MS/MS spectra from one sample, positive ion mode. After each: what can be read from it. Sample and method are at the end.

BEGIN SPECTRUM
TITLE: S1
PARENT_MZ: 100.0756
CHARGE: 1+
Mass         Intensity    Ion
55.0547      25
57.0452      26
58.0656      826          C3H8N+
59.0608      610
60.0448      593          C2H6NO+
82.0653      271          C5H8N+
83.0857      31
100.0757     999          precursor
END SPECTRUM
Likely formula C5H9NO ([M+H]+, ion C5H10NO+). Estimated probability 0.85. Retention 5.7 min.

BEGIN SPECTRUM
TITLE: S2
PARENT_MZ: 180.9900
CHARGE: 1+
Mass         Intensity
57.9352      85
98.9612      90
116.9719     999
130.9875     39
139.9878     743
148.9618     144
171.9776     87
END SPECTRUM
Reads as inorganic or metal-containing ion. Estimated probability 0.80. Retention 5.4 min.

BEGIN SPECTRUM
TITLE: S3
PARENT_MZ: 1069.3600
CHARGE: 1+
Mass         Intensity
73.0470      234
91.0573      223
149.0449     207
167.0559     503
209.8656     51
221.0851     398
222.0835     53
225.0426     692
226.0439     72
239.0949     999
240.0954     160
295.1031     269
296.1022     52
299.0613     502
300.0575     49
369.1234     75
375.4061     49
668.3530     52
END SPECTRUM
Reads as siloxane background ion. Estimated probability 0.95. Retention 4.7 min.

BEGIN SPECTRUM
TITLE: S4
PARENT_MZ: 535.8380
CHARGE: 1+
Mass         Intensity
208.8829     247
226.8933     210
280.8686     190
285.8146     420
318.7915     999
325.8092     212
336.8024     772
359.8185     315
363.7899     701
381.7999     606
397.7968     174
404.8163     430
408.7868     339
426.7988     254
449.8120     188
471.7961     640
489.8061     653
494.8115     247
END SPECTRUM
Reads as inorganic or metal-containing ion. Estimated probability 0.80. Retention 5.7 min.

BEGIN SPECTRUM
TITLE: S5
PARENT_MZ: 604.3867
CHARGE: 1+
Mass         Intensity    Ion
51.9378      31
53.9248      34
66.9398      37
69.8878      43
87.0442      374          C4H7O2+
91.0073      48
102.9677     39
116.8522     38
121.0646     169          C8H9O+
146.9473     44
163.0753     95           C10H11O2+
177.1276     999          C12H17O+ (*Cc1cc(C)c(O)c(C(C)(C)C)c1)
207.1015     590          C12H15O3+
234.8687     44
252.0786     42
263.1637     586          C16H23O3+ (*CCOC(=O)CCc1cc(C)c(O)c(C(C)(C)C)c1)
END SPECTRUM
Likely Cc1cc(CCC(=O)OCCOCCOCCOC(=O)CCc2cc(C)c(O)c(C(C)(C)C)c2)cc(C(C)(C)C)c1O (C34H50O8, [M+NH4]+). Class: Benzene and substituted derivatives. Estimated probability 0.83. Retention 5.7 min.
Structure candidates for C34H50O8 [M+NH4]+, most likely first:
  Cc1cc(CCC(=O)OCCOCCOCCOC(=O)CCc2cc(C)c(O)c(C(C)(C)C)c2)cc(C(C)(C)C)c1O (0.83)
  none of these (0.17)

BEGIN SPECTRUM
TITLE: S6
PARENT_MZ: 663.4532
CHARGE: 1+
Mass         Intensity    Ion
57.0703      279          C4H9+
327.0783     319
383.1413     541          C22H24O4P+
439.2042     594          C26H32O4P+
495.2660     999          C30H40O4P+
496.2681     128
551.3295     538          C34H48O4P+
607.3943     127          C38H56O4P+
END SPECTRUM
Likely Tris(2,4-di-tert-butylphenyl)phosphate, CC(C)(C)c1ccc(OP(=O)(Oc2ccc(C(C)(C)C)cc2C(C)(C)C)Oc2ccc(C(C)(C)C)cc2C(C)(C)C)c(C(C)(C)C)c1 or a close isomer (C42H63O4P, [M+H]+). Estimated probability 0.79. Retention 4.7 min.
Structure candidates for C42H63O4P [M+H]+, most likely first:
  Tris(2,4-di-tert-butylphenyl)phosphate, CC(C)(C)c1ccc(OP(=O)(Oc2ccc(C(C)(C)C)cc2C(C)(C)C)Oc2ccc(C(C)(C)C)cc2C(C)(C)C)c(C(C)(C)C)c1 (0.31)
  tris(3,5-ditert-butylphenyl) phosphate, CC(C)(C)c1cc(OP(=O)(Oc2cc(C(C)(C)C)cc(C(C)(C)C)c2)Oc2cc(C(C)(C)C)cc(C(C)(C)C)c2)cc(C(C)(C)C)c1 (0.05)
  tris[2-(2,4,4-trimethylpentan-2-yl)phenyl] phosphate, CC(C)(C)CC(C)(C)c1ccccc1OP(=O)(Oc1ccccc1C(C)(C)CC(C)(C)C)Oc1ccccc1C(C)(C)CC(C)(C)C (0.05)
  none of these (0.59)

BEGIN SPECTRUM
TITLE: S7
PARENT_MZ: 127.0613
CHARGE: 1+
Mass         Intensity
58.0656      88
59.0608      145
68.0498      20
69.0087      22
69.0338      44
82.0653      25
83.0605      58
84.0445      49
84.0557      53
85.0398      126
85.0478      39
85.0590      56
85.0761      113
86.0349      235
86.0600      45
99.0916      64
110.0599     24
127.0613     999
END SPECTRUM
Composition C4H7N4O+; not identified further. Retention 5.8 min.

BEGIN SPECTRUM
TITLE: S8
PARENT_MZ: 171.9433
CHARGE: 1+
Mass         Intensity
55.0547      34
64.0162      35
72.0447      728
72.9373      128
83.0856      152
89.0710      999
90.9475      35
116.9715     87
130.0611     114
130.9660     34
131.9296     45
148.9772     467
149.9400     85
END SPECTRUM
Not annotated. Retention 5.4 min.

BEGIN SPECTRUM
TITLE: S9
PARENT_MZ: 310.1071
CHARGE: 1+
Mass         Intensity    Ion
120.9409     35
123.0795     35           C8H11O+
198.2165     32
238.0857     343          C15H12NO2+
282.0753     380          C16H12NO4+
301.2443     31
310.1069     999          precursor
END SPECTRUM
Likely formula C18H15NO4 ([M+H]+, ion C18H16NO4+). Estimated probability 0.70. Retention 5.4 min.
Structure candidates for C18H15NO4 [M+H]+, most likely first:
  ethyl 4-(1,3-dioxo-4H-isoquinolin-2-yl)benzoate, CCOC(=O)c1ccc(N2C(=O)Cc3ccccc3C2=O)cc1 (0.42)
  none of these (0.58)

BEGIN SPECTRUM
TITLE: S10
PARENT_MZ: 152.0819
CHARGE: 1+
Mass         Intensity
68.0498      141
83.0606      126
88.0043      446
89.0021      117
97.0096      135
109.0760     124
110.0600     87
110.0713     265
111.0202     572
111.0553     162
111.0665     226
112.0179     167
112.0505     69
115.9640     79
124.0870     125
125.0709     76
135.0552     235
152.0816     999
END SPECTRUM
Composition C7H10N3O+; not identified further. Retention 5.7 min.

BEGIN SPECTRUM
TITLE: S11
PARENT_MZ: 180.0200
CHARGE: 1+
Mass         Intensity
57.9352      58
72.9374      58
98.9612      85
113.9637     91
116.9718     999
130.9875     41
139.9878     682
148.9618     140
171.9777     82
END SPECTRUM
Reads as inorganic or metal-containing ion. Estimated probability 0.80. Retention 4.7 min.

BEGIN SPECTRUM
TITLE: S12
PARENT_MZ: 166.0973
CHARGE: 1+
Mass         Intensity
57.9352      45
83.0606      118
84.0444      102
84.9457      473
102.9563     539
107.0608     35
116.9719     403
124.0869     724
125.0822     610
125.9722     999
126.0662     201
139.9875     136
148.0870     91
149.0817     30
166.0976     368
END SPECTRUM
Best ion formula, uncertain: C8H12N3O+. This spectrum alone may not be enough to confirm it. Some main peaks are unassigned, so the spectrum may be mixed. Retention 5.1 min.

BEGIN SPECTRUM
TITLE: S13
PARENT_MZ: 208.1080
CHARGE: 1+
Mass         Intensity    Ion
108.0444     208          C6H6NO+
115.9640     374
117.9595     999
124.0870     250          C6H10N3+
125.0710     269          C6H9N2O+
125.0821     351
135.9700     184
148.0866     218          C8H10N3+
149.0711     500          C8H9N2O+
150.0658     345          C7H8N3O+
158.9862     199
165.1136     174
166.0973     853          C8H12N3O+
167.0805     170          C8H11N2O2+
167.0926     653
190.0974     843          C10H12N3O+
191.0996     167
208.1083     404          precursor
END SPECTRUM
Likely formula C10H13N3O2 ([M+H]+, ion C10H14N3O2+). Estimated probability 0.81. Retention 5.8 min.

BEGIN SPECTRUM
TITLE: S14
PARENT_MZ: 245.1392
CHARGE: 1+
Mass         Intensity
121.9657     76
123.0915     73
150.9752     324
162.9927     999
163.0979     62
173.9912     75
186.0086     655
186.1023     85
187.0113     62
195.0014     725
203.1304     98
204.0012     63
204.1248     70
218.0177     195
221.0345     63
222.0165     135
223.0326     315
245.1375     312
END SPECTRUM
No annotation. Retention 5.8 min.

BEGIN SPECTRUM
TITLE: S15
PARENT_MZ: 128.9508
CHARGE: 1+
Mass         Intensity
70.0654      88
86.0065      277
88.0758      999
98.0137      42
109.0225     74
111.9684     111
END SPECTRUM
No confident match or formula. Retention 4.5 min.

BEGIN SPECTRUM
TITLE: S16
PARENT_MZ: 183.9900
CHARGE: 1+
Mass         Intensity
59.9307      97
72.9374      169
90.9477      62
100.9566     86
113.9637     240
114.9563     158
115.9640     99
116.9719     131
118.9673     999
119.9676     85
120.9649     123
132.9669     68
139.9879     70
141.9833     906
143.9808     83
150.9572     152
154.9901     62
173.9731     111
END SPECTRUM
Reads as inorganic or metal-containing ion. Estimated probability 0.80. Retention 5.0 min.

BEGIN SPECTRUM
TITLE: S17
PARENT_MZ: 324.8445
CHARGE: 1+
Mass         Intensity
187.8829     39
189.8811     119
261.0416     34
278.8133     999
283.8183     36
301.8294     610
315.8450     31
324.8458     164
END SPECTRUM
Reads as inorganic or metal-containing ion. Estimated probability 0.80. Retention 5.0 min.

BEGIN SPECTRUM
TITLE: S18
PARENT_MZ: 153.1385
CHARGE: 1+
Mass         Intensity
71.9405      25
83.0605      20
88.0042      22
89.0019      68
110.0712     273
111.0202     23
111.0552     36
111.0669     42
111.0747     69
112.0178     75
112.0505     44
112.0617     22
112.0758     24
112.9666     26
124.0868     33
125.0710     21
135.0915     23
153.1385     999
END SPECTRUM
Best ion formula, uncertain: C9H17N2+. This spectrum alone may not be enough to confirm it. Retention 5.8 min.

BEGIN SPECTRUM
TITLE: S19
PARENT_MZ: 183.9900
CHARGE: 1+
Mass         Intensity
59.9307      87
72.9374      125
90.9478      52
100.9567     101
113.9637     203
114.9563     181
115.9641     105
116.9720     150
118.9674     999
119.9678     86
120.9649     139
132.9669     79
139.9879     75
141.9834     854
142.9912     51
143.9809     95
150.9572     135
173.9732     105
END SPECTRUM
Reads as inorganic or metal-containing ion. Estimated probability 0.80. Retention 5.6 min.

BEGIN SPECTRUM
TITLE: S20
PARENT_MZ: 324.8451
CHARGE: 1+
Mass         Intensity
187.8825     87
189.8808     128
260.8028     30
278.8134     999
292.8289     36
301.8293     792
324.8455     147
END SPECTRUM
Reads as inorganic or metal-containing ion. Estimated probability 0.80. Retention 5.6 min.

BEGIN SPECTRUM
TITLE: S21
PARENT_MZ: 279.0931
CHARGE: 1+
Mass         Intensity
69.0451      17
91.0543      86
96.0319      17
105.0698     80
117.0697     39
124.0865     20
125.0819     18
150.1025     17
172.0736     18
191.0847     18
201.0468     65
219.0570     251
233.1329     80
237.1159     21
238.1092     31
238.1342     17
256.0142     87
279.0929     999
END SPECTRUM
Losses from the precursor: C6H6 to 201.0468. Retention 5.8 min.

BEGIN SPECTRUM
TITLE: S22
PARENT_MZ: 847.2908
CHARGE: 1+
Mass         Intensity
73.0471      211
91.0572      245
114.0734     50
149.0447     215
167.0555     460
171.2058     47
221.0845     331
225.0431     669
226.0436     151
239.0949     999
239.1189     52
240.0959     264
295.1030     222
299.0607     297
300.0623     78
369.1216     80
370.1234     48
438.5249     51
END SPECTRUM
Reads as siloxane background ion. Estimated probability 0.95. Retention 4.9 min.

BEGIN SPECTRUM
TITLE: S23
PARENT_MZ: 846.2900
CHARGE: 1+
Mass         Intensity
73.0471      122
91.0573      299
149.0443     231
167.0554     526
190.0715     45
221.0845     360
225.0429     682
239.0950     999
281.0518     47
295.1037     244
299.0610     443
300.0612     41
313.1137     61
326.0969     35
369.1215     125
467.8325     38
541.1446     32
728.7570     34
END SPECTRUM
Reads as siloxane background ion. Estimated probability 0.95. Retention 5.4 min.

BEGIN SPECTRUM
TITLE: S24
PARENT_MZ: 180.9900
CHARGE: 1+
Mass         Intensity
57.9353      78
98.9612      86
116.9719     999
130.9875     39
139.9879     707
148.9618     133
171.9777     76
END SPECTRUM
Reads as inorganic or metal-containing ion. Estimated probability 0.80. Retention 4.9 min.

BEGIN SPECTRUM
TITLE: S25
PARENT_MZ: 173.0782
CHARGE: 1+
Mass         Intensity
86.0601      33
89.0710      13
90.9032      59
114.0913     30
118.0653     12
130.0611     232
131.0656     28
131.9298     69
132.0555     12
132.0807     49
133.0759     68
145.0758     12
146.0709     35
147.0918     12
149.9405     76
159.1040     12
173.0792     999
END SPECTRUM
Best ion formula, uncertain: C6H14NaO4+. This ion alone may not settle the call. Retention 5.7 min.

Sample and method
Instrument: Q Exactive
Run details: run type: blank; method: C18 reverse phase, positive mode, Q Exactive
Project: ONR Primary - plasma
